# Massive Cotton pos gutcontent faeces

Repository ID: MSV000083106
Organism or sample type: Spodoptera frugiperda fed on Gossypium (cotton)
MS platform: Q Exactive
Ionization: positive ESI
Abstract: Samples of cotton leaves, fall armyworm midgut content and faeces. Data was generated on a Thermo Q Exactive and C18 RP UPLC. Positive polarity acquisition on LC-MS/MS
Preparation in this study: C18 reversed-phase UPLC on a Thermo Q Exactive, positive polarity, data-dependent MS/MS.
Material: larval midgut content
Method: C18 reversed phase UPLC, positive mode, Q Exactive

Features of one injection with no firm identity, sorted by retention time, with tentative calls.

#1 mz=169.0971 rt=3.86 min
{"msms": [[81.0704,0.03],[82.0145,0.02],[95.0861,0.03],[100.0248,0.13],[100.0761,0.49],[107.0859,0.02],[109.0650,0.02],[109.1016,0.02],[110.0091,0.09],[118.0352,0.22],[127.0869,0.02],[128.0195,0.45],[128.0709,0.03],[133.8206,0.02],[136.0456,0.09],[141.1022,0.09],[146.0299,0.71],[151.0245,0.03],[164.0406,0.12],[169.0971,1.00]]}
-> Ion formula probably C8H13N2O2+. This spectrum alone may not be enough to confirm it. Some main peaks are unassigned, so the spectrum may be mixed.

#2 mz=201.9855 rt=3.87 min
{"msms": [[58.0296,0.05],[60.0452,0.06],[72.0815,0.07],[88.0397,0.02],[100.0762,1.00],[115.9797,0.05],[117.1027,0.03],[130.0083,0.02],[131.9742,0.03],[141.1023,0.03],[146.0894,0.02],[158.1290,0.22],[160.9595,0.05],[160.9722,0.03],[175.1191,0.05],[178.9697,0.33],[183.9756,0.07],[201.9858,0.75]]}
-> Reads as inorganic or metal-containing ion. A better scan would help confirm this. Confidence 0.78.

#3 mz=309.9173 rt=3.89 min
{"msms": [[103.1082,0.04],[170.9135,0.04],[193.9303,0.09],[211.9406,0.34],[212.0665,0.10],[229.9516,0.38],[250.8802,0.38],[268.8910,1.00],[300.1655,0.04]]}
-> Reads as inorganic or metal-containing ion. Confidence 0.65.

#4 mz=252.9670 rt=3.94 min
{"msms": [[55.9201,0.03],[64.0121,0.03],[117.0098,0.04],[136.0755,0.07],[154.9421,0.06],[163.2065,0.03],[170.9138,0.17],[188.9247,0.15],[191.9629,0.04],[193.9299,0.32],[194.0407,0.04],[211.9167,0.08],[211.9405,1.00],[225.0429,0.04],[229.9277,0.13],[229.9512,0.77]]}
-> Reads as inorganic or metal-containing ion. Confidence 0.80.

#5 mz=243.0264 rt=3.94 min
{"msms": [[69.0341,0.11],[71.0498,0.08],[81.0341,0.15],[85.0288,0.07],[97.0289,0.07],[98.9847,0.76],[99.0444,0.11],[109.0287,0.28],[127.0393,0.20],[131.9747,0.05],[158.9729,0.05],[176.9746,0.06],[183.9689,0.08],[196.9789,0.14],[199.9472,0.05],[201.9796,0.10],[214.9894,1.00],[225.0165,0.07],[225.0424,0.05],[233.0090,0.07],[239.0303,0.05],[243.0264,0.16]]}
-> Composition C6H12O8P+; not identified further. Confidence 0.94.
Candidates for C6H13O9P [M+H-H2O]+, with the chance of each: Glucose 6-phosphate, O=P(O)(O)OCC1OC(O)C(O)C(O)C1O 28% | fructose 1-phosphate, O=C(COP(=O)(O)O)C(O)C(O)C(O)CO 6% | not listed 66%
Fragment ions: 69.0341 C4H5O+ | 71.0498 C4H7O+ | 81.0341 C5H5O+ | 85.0288 C4H5O2+ | 97.0289 C5H5O2+ | 98.9847 H4O4P+ | 99.0444 C5H7O2+ | 109.0287 C6H5O2+ | 127.0393 C6H7O3+ | 225.0165 C6H10O7P+ | 243.0264 precursor

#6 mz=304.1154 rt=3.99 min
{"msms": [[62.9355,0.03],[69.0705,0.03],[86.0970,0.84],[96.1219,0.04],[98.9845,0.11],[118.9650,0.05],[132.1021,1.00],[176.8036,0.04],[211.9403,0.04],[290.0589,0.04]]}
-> Low-mass fragments fit 132.1021 C6H14NO2+, 86.0970 C5H12N+. Commonly read as 86.0970 (leucine or isoleucine immonium), though other structures fit. Ranked ion formulas (unconfirmed): C9H23NO8P+ 0.18; C14H19NNaO5+ 0.08. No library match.

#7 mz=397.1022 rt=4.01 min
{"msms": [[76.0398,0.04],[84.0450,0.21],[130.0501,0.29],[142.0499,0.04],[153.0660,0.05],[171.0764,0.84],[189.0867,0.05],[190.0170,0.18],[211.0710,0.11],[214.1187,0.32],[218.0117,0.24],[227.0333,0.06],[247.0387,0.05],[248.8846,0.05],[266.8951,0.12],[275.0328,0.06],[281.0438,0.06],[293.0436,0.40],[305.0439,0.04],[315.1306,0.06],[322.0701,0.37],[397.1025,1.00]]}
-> Likely formula C12H20N4O9S ([M+H]+, ion C12H21N4O9S+). Likely class: Carboxylic acids and derivatives. Confidence 0.76.
Candidates for C12H20N4O9S [M+H]+, with the chance of each: Sulfazecin, COC1(NC(=O)C(C)NC(=O)CCC(N)C(=O)O)CN(S(=O)(=O)O)C1=O 46% | COC1(NC(C)C(=O)NC(=O)CCC(N)C(=O)O)CN(S(=O)(=O)O)C1=O 11% | not listed 43%
Fragment ions: 76.0398 C2H6NO2+ | 84.0450 C4H6NO+ | 130.0501 C5H8NO3+ | 142.0499 C6H8NO3+ | 153.0660 C7H9N2O2+ | 171.0764 C7H11N2O3+ | 189.0867 C7H13N2O4+ | 190.0170 C6H8NO4S+ | 211.0710 C9H11N2O4+ | 214.1187 C9H16N3O3+ | 218.0117 C7H8NO5S+ | 227.0333 C5H11N2O6S+ | 247.0387 C8H11N2O5S+ | 281.0438 C8H13N2O7S+ | 293.0436 C9H13N2O7S+ | 305.0439 C10H13N2O7S+ | 315.1306 C12H19N4O6+ | 322.0701 C10H16N3O7S+ | 397.1025 precursor

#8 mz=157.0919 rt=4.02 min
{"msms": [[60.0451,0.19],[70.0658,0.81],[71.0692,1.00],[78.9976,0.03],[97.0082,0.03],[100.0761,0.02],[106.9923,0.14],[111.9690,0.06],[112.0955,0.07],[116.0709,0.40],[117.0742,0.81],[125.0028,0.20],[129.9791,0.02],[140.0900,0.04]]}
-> No formula scored well. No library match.

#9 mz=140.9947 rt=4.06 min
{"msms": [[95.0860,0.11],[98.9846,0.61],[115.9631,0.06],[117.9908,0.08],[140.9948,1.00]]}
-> Likely formula C2H5O5P ([M+H]+, ion C2H6O5P+). Confidence 0.81.
Candidates for C2H5O5P [M+H]+, with the chance of each: Acetyl phosphate, CC(=O)OP(=O)(O)O 41% | oxiran-2-yl dihydrogen phosphate, O=P(O)(O)OC1CO1 12% | Phosphonoacetate, O=C(O)CP(=O)(O)O 8% | not listed 39%
Fragment ions: 98.9846 H4O4P+ | 140.9948 precursor

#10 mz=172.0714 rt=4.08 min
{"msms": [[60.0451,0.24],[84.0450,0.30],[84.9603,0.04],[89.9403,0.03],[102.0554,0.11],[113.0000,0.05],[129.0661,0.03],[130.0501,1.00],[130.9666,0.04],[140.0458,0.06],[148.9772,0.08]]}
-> Likely formula C6H9N3O3 ([M+H]+, ion C6H10N3O3+). Confidence 0.82.
Candidates for C6H9N3O3 [M+H]+, with the chance of each: N#CNC(=O)CCC(N)C(=O)O (in silico) 12% | 6-diazo-5-oxo-L-norleucine, [N-]=[N+]=CC(=O)CCC(N)C(=O)O 5% | not listed 83%
Fragment ions: 60.0451 C2H6NO+ | 84.0450 C4H6NO+ | 102.0554 C4H8NO2+ | 130.0501 C5H8NO3+ | 140.0458 C5H6N3O2+

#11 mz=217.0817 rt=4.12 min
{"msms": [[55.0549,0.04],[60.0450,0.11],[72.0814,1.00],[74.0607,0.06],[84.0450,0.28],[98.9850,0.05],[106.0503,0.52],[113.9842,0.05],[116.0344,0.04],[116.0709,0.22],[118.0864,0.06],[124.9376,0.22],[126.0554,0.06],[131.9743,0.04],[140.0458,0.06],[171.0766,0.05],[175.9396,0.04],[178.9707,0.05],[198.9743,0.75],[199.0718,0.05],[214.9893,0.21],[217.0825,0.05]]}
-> Likely formula C8H12N2O5 ([M+H]+, ion C8H13N2O5+). Likely class: Carboxylic acids and derivatives. Confidence 0.80.
Candidates for C8H12N2O5 [M+H]+, with the chance of each: O=C1CCC(C(=O)NC(CO)C(=O)O)N1 22% | not listed 78%
Fragment ions: 55.0549 C4H7+ | 60.0450 C2H6NO+ | 72.0814 C4H10N+ | 74.0607 C3H8NO+ | 84.0450 C4H6NO+ | 106.0503 C3H8NO3+ | 116.0709 C5H10NO2+ | 118.0864 C5H12NO2+ | 126.0554 C6H8NO2+ | 171.0766 C7H11N2O3+ | 199.0718 C8H11N2O4+ | 217.0825 precursor

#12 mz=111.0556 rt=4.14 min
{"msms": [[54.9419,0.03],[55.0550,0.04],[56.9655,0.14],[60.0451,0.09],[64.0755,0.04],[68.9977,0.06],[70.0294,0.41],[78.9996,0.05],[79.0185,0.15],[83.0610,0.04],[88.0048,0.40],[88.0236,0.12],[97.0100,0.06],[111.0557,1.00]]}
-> Low-mass fragments fit 83.0610 C4H7N2+, 79.0185 C5H3O+, 70.0294 C3H4NO+, 60.0451 C2H6NO+. No formula scored well. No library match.

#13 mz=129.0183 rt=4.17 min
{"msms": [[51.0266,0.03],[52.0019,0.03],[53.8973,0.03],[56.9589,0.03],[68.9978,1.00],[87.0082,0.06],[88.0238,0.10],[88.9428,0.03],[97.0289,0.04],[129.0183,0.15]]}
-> Ion formula probably C5H5O4+. Possibly formed in the source. Confidence 0.73.
Fragment ions: 68.9978 C3HO2+ | 87.0082 C3H3O3+ | 129.0183 precursor

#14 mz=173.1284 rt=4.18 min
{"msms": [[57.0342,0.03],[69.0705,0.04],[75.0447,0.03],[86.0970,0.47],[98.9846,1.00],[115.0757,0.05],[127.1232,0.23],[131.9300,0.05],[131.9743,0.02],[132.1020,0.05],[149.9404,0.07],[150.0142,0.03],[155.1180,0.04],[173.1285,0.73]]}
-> Composition C8H17N2O2+; not identified further. A better scan would help confirm this.

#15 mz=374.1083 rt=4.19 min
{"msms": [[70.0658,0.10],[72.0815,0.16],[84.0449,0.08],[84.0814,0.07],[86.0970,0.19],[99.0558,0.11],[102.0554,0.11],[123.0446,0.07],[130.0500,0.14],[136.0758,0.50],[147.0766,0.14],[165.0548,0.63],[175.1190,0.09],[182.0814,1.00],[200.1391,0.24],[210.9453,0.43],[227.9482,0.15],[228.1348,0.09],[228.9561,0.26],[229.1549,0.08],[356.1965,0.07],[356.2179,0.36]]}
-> Likely formula C15H19NO10 ([M+H]+, ion C15H20NO10+). Likely class: Carboxylic acids and derivatives. Confidence 0.71.
Fragment ions: 70.0658 C4H8N+ | 72.0815 C4H10N+ | 84.0449 C4H6NO+ | 84.0814 C5H10N+ | 86.0970 C5H12N+ | 102.0554 C4H8NO2+ | 123.0446 C7H7O2+ | 130.0500 C5H8NO3+ | 136.0758 C8H10NO+ | 165.0548 C9H9O3+ | 182.0814 C9H12NO3+

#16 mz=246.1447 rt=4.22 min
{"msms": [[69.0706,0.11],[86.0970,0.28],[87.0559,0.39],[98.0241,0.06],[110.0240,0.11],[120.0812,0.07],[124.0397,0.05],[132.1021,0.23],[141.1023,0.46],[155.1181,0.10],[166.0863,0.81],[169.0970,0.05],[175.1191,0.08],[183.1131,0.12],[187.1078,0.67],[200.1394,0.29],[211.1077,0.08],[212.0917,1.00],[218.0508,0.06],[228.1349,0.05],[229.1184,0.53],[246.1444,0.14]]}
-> Likely formula C10H19N3O4 ([M+H]+, ion C10H20N3O4+). Confidence 0.98.
Candidates for C10H19N3O4 [M+H]+, with the chance of each: Asparaginyl-Isoleucine, CCC(C)C(NC(=O)C(N)CC(N)=O)C(=O)O 18% | Asn-Leu, CC(C)CC(NC(=O)C(N)CC(N)=O)C(=O)O 4% | not listed 78%
Fragment ions: 69.0706 C5H9+ | 86.0970 C5H12N+ | 87.0559 C3H7N2O+ | 98.0241 C4H4NO2+ | 110.0240 C5H4NO2+ | 120.0812 C8H10N+ | 124.0397 C6H6NO2+ | 132.1021 C6H14NO2+ | 141.1023 C7H13N2O+ | 155.1181 C8H15N2O+ | 166.0863 C9H12NO2+ | 169.0970 C8H13N2O2+ | 183.1131 C9H15N2O2+ | 187.1078 C8H15N2O3+ | 200.1394 C9H18N3O2+ | 211.1077 C10H15N2O3+ | 228.1349 C10H18N3O3+ | 229.1184 C10H17N2O4+ | 246.1444 precursor

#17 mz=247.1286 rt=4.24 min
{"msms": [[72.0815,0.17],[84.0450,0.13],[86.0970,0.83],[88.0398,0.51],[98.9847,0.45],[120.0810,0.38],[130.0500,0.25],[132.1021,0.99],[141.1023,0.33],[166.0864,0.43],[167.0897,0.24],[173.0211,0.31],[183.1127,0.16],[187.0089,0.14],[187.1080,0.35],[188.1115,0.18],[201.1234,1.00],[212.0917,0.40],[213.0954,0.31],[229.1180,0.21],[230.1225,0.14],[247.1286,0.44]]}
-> [M+H]+ of C10H18N2O5; a weak lead is aspartylleucine, CC(C)CC(NC(=O)C(N)CC(=O)O)C(=O)O or something close to it. Likely class: Carboxylic acids and derivatives. Confidence 0.60.
Candidates for C10H18N2O5 [M+H]+, with the chance of each: aspartylleucine, CC(C)CC(NC(=O)C(N)CC(=O)O)C(=O)O 60% | Asp-Ile, CCC(C)C(NC(=O)C(N)CC(=O)O)C(=O)O 8% | not listed 32%
Fragment ions: 72.0815 C4H10N+ | 84.0450 C4H6NO+ | 86.0970 C5H12N+ | 88.0398 C3H6NO2+ | 120.0810 C8H10N+ | 130.0500 C5H8NO3+ | 132.1021 C6H14NO2+ | 141.1023 C7H13N2O+ | 166.0864 C9H12NO2+ | 183.1127 C9H15N2O2+ | 187.1080 C8H15N2O3+ | 201.1234 C9H17N2O3+ | 212.0917 C10H14NO4+ | 229.1180 C10H17N2O4+ | 247.1286 precursor

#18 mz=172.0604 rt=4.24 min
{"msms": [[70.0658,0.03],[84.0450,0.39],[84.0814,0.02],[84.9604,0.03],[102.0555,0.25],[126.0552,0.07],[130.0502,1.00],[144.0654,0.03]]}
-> [M+H-H2O]+ of C7H11NO5; best candidate, uncertain: N-acetyl-dl-glutamic acid, CC(=O)NC(CCC(=O)O)C(=O)O. Likely class: Carboxylic acids and derivatives. Confidence 0.64.
Candidates for C7H11NO5 [M+H-H2O]+, with the chance of each: N-acetyl-dl-glutamic acid, CC(=O)NC(CCC(=O)O)C(=O)O 64% | not listed 36%
Fragment ions: 84.0450 C4H6NO+ | 102.0555 C4H8NO2+ | 126.0552 C6H8NO2+ | 130.0502 C5H8NO3+

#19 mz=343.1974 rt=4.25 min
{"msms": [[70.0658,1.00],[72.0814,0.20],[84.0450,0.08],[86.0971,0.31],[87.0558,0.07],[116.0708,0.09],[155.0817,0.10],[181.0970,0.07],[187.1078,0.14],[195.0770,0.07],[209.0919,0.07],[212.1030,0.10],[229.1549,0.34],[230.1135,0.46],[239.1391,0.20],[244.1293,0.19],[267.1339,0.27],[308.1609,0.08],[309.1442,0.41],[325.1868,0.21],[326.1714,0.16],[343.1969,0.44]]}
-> [M+H]+ of C15H26N4O5; a weak lead is Asn-Pro-Ile, CCC(C)C(NC(=O)C1CCCN1C(=O)C(N)CC(N)=O)C(=O)O or something close to it. Confidence 0.52.
Candidates for C15H26N4O5 [M+H]+, with the chance of each: Asn-Pro-Ile, CCC(C)C(NC(=O)C1CCCN1C(=O)C(N)CC(N)=O)C(=O)O 13% | Asn-Pro-Leu, CC(C)CC(NC(=O)C1CCCN1C(=O)C(N)CC(N)=O)C(=O)O 8% | not listed 79%
Fragment ions: 70.0658 C4H8N+ | 72.0814 C4H10N+ | 84.0450 C4H6NO+ | 86.0971 C5H12N+ | 87.0558 C3H7N2O+ | 116.0708 C5H10NO2+ | 155.0817 C7H11N2O2+ | 181.0970 C9H13N2O2+ | 187.1078 C8H15N2O3+ | 195.0770 C9H11N2O3+ | 209.0919 C10H13N2O3+ | 212.1030 C9H14N3O3+ | 229.1549 C11H21N2O3+ | 230.1135 C9H16N3O4+ | 239.1391 C12H19N2O3+ | 244.1293 C10H18N3O4+ | 267.1339 C13H19N2O4+ | 308.1609 C15H22N3O4+ | 325.1868 C15H25N4O4+ | 326.1714 C15H24N3O5+ | 343.1969 precursor

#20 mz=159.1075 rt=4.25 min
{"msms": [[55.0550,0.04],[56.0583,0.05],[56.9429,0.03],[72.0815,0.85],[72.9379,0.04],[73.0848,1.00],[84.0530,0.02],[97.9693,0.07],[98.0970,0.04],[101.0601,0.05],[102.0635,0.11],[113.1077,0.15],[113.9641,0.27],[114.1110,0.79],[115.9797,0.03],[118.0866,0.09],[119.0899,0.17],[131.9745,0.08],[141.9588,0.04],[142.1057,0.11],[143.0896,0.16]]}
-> No formula scored well. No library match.

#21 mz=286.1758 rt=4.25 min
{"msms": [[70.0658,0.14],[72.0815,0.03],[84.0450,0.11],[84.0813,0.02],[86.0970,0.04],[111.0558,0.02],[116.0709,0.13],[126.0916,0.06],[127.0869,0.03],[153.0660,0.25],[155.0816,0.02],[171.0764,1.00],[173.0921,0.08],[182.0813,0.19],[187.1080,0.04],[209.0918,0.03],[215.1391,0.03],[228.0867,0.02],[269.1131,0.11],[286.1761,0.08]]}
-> Ion formula probably C13H24N3O4+. This spectrum alone may not be enough to confirm it. Confidence 0.69.
Fragment ions: 70.0658 C4H8N+ | 84.0450 C4H6NO+ | 86.0970 C5H12N+ | 116.0709 C5H10NO2+ | 126.0916 C7H12NO+ | 153.0660 C7H9N2O2+ | 171.0764 C7H11N2O3+ | 173.0921 C7H13N2O3+ | 182.0813 C9H12NO3+ | 187.1080 C8H15N2O3+ | 286.1761 precursor

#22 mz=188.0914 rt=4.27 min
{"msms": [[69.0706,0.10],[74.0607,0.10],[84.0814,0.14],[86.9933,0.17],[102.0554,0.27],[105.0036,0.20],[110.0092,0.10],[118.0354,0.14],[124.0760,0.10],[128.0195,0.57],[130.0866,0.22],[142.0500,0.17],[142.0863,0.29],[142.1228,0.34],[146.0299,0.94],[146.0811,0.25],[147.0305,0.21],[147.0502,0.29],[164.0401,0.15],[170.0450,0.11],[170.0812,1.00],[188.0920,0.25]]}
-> Likely formula C8H13NO4 ([M+H]+, ion C8H14NO4+).
